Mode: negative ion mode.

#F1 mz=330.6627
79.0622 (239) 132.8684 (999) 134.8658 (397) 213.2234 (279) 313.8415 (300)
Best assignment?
Reads as inorganic or metal-containing ion. RT = 2.9 min Energy setting: 77.

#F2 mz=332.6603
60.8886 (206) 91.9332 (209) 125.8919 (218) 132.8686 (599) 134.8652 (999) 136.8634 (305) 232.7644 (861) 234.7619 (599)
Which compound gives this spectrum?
Reads as inorganic or metal-containing ion. RT = 2.9 min Energy setting: 77.

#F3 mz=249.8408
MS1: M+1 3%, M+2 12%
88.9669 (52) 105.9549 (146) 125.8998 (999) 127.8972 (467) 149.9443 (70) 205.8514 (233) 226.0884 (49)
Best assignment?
Reads as inorganic or metal-containing ion. RT = 3.0 min Energy setting: 77.

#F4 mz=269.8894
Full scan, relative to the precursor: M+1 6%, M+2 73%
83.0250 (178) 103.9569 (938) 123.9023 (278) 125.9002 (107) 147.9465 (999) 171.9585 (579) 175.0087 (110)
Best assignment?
Reads as inorganic or metal-containing ion. RT = 3.0 min Energy setting: 77.

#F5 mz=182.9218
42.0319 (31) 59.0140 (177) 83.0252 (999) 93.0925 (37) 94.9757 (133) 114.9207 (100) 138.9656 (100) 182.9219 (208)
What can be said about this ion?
No formula scored well. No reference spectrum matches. RT = 3.0 min Energy setting: 77.

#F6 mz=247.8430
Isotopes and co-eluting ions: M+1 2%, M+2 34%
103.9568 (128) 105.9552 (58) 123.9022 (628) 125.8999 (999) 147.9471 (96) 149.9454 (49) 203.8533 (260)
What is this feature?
Reads as inorganic or metal-containing ion. RT = 3.1 min Energy setting: 77.

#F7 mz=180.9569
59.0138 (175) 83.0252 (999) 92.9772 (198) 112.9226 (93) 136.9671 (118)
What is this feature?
No formula scored well. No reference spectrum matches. The spectrum may be mixed. RT = 3.1 min Energy setting: 77.

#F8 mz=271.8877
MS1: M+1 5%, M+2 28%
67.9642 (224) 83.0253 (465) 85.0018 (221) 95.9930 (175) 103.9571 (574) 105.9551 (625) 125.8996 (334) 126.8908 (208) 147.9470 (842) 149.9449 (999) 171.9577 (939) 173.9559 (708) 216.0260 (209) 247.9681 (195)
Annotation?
Reads as inorganic or metal-containing ion. RT = 3.2 min Energy setting: 77.

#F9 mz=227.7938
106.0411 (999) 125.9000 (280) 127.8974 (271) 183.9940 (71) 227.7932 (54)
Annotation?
Reads as inorganic or metal-containing ion. The spectrum may be mixed. RT = 3.3 min Energy setting: 77.

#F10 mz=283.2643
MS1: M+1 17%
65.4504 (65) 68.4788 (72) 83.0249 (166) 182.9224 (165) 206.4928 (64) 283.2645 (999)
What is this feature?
Composition C18H35O2-; not identified further. This scan alone may not settle the call. RT = 3.3 min Energy setting: 77.

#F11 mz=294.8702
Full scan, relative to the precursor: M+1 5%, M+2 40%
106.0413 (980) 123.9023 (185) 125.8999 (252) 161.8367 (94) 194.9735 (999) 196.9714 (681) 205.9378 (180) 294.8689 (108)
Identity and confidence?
Reads as inorganic or metal-containing ion. RT = 3.4 min Energy setting: 77.

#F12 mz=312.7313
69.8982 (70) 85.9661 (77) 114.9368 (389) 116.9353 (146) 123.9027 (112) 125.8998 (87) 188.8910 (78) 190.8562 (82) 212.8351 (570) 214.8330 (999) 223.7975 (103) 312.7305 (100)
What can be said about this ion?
Reads as inorganic or metal-containing ion. RT = 3.4 min Energy setting: 77.

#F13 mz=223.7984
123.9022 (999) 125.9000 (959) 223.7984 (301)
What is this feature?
Reads as inorganic or metal-containing ion. RT = 3.4 min Energy setting: 77.

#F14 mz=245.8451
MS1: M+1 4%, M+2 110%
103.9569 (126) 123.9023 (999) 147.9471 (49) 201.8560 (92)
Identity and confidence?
Reads as inorganic or metal-containing ion. RT = 3.6 min Energy setting: 77.

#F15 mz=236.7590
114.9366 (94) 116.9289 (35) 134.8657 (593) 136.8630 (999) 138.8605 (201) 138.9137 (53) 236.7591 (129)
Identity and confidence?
Reads as inorganic or metal-containing ion. RT = 3.6 min Energy setting: 77.

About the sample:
Acquired on: Thermo Orbitrap Exploris 240
This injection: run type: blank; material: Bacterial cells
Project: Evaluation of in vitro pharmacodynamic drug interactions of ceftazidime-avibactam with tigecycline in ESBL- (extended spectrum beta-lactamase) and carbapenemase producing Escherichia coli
